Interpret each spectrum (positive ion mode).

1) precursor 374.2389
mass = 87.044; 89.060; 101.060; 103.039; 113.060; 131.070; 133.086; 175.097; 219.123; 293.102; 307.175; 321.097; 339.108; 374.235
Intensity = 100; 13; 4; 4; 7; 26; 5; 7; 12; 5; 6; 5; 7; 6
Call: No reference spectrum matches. Formula: undetermined. Fragments with one fitting formula: 133.086 C6H13O3+, 131.070 C6H11O3+, 113.060 C6H9O2+, 89.060 C4H9O2+, 87.044 C4H7O2+. Eluted at 3.5 min.

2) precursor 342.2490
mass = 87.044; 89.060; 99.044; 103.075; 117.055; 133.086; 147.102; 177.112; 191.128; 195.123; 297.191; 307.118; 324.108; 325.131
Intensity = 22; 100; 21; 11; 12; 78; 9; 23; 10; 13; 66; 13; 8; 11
assignment = C4H7O2+; C4H9O2+; C5H7O2+; C5H11O2+; C5H9O3+; C6H13O3+; C7H15O3+; C8H17O4+; -; C8H19O5+; C13H29O7+ loss of C2H7N; -; -; -
Call: Ion C15H36NO7+, likely [M+NH4]+ of C15H32O7; structure open. Eluted at 3.5 min.

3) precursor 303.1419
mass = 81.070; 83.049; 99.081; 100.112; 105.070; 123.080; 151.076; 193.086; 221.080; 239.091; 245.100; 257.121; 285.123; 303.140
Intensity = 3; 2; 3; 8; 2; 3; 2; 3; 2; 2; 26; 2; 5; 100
assignment = C6H9+; C5H7O+; C6H11O+; -; C8H9+; C8H11O+; C9H11O2+; C11H13O3+; -; -; C9H18NaO6+ loss of C3H6O; -; -; C12H24NaO7+ precursor
Call: Ion C12H24NaO7+, likely [M+Na]+ of C12H24O7; structure open. This ion alone may not settle the call. Eluted at 3.5 min.

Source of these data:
Source given for the study: environmental samples
Acquired on: Q Exactive
Study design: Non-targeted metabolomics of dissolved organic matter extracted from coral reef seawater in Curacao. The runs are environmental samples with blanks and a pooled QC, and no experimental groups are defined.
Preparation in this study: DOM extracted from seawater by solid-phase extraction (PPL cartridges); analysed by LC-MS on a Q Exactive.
Method: Q Exactive LC-MS
Material: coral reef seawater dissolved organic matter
Setting: coral reef
Extract: solid-phase extraction (PPL)
Project: DOM - Curacao Coral Reef
MassIVE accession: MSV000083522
